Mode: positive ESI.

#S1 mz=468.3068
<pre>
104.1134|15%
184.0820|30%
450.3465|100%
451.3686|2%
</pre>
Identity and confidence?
Ion formula C22H47NO7P+; adduct and structure open. A better scan would help confirm this. Much of the strong signal is not assigned to this ion. Retention 6.3 min.

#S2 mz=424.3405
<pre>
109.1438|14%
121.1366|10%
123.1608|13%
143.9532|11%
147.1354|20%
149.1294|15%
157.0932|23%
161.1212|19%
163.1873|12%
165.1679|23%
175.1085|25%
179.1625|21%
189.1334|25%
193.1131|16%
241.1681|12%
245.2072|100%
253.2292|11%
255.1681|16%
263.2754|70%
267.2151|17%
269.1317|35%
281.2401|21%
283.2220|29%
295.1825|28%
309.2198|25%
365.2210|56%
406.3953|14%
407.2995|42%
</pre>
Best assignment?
Tentative composition C25H46NO4+. A better scan would help confirm this. Much of the strong signal is not assigned to this ion. Retention 6.6 min.

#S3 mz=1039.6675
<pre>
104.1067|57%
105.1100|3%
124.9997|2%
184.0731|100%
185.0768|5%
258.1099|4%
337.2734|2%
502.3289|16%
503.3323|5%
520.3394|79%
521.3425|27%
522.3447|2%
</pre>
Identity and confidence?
Assigned ions: 184.0731 C5H15NO4P+, 104.1067 C5H14NO+. Tentative composition C52H101N2O14P2+. Retention 6.8 min.

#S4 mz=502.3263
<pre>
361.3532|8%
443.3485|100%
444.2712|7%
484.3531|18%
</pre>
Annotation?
Tentative composition C26H49NO6P+. A better scan would help confirm this. Retention 6.8 min.

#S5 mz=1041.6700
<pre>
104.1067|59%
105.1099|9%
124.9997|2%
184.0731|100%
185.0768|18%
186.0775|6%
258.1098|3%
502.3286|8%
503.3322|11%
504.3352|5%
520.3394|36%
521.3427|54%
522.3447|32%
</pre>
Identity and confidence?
Tentative composition C52H101N2O14P2+. The selected precursor is its M+2 isotope peak. Retention 6.8 min.

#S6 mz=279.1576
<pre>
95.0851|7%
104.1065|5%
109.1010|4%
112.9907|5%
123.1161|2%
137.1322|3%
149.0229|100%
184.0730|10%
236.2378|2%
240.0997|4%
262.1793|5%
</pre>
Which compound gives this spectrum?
Fragment formulas: 149.0229 C8H5O3+, 95.0851 C7H11+. C16H23O4+; most likely C16H22O4 as [M+H]+. No structure assigned. Retention 6.9 min.
Ranked candidates for C16H22O4 [M+H]+: Dibutyl phthalate, CCCCOC(=O)c1ccccc1C(=O)OCCCC (0.30); Diisobutyl phthalate, CC(C)COC(=O)c1ccccc1C(=O)OCC(C)C (0.07); MEHP, CCCCC(CC)COC(=O)c1ccccc1C(=O)O (0.05); something else (0.58)

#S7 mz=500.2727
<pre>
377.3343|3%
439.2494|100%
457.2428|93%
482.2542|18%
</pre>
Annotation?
Ion formula C23H44NNaO7P+; adduct and structure open. A better scan would help confirm this. Much of the strong signal is not assigned to this ion. Retention 7.1 min.

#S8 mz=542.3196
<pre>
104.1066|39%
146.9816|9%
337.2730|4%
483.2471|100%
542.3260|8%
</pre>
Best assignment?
Mass differences fit C3H9N to 483.2471. Peaks explained: 483.2471 C23H41NaO7P+, 146.9816 C2H5NaO4P+, 104.1066 C5H14NO+. C26H50NNaO7P+; most likely C26H50NO7P as [M+Na]+. No structure assigned. Retention 7.1 min.

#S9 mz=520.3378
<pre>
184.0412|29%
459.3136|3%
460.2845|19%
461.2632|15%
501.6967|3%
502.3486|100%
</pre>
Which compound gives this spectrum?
Tentative composition C26H51NO7P+. A better scan would help confirm this. Much of the strong signal is not assigned to this ion. Retention 7.1 min.

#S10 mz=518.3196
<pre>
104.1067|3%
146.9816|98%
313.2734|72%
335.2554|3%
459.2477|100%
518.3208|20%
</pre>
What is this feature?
Mass differences fit C3H9N to 459.2477. Fragments: 459.2477 C21H41NaO7P+, 313.2734 C19H37O3+, 146.9816 C2H5NaO4P+. Tentatively the lipid LPC 16:0 (C24H50NO7P, [M+Na]+). Retention 7.2 min.

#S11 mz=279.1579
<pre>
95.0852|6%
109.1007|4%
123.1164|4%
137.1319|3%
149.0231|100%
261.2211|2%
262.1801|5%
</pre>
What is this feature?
Assigned ions: 149.0231 C8H5O3+, 123.1164 C9H15+, 95.0852 C7H11+. [M+H]+ of C16H22O4; a weak lead is Dibutyl phthalate, CCCCOC(=O)c1ccccc1C(=O)OCCCC or something close to it. Retention 7.3 min.
Ranked candidates for C16H22O4 [M+H]+: Dibutyl phthalate, CCCCOC(=O)c1ccccc1C(=O)OCCCC (0.51); Diisobutyl phthalate, CC(C)COC(=O)c1ccccc1C(=O)OCC(C)C (0.07); MEHP, CCCCC(CC)COC(=O)c1ccccc1C(=O)O (0.05); something else (0.37)

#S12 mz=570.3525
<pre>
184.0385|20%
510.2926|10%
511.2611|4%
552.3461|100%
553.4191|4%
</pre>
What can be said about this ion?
Likely the lipid LPC 22:5 (C30H52NO7P, [M+H]+). A better scan would help confirm this. Retention 7.3 min.

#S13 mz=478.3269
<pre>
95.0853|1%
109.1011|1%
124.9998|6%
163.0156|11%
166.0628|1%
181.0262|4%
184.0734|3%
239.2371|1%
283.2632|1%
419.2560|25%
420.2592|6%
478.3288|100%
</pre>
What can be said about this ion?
Mass differences fit C3H9N to 419.2560. Main product ions: 419.2560 C21H40O6P+, 163.0156 C5H8O4P+. Likely the lipid LPC O-16:2 (C24H48NO6P, [M+H]+). Retention 7.5 min.

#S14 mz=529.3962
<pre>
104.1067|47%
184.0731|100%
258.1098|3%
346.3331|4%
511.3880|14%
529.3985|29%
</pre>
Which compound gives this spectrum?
Mass differences fit H2O to 511.3880. Tentative formulas, best first: C25H58N2O7P+ 0.51. Assuming C25H58N2O7P+: peaks explained: 184.0731 C5H15NO4P+, 104.1067 C5H14NO+. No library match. Retention 7.6 min.

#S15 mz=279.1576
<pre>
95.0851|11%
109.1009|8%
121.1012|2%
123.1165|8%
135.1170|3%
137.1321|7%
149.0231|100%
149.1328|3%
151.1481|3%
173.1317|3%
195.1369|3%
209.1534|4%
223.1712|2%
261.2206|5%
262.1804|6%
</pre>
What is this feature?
Fragments: 149.0231 C8H5O3+, 123.1165 C9H15+, 109.1009 C8H13+, 95.0851 C7H11+. C16H23O4+; most likely C16H22O4 as [M+H]+. No structure assigned. Retention 7.7 min.
Ranked candidates for C16H22O4 [M+H]+: Dibutyl phthalate, CCCCOC(=O)c1ccccc1C(=O)OCCCC (0.30); Diisobutyl phthalate, CC(C)COC(=O)c1ccccc1C(=O)OCC(C)C (0.07); MEHP, CCCCC(CC)COC(=O)c1ccccc1C(=O)O (0.05); something else (0.58)

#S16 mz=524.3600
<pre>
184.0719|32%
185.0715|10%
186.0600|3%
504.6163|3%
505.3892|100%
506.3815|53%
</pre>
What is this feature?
Ion formula C26H53NO7P+; adduct and structure open. The selected precursor is its M+2 isotope peak. Retention 7.7 min.

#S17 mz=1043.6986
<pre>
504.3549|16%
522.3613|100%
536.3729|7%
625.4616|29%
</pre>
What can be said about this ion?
Ion formula C52H105N2O14P2+; adduct and structure open. Another ion of the same compound would help confirm this. Much of the strong signal is not assigned to this ion. Retention 7.8 min.

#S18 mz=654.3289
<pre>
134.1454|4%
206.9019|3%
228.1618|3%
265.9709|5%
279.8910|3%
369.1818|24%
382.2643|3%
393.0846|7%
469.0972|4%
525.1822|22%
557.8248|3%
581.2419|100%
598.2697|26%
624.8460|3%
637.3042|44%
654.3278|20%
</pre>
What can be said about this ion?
Mass differences fit NH3 to 637.3042, C4H8 to 598.2697. Peaks explained: 637.3042 C33H51O8P2+, 598.2697 C29H46NO8P2+, 581.2419 C29H43O8P2+, 369.1818 C19H30O5P+. Tentative composition C33H54NO8P2+. Retention 7.8 min.

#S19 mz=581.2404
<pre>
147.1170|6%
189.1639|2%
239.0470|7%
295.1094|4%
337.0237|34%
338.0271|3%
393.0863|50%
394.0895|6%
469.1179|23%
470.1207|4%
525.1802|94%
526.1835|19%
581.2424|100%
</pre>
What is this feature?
Mass differences fit C4H8 to 525.1802. Fragments with one fitting formula: 147.1170 C11H15+. No confident formula. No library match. Retention 7.9 min.

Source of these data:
Organism or sample type: Homo sapiens
Mass spectrometer: LTQ Velos ETD
Method: LC-MS/MS lipidomics positive mode
Clinical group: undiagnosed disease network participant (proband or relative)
Material: blood plasma
Dataset: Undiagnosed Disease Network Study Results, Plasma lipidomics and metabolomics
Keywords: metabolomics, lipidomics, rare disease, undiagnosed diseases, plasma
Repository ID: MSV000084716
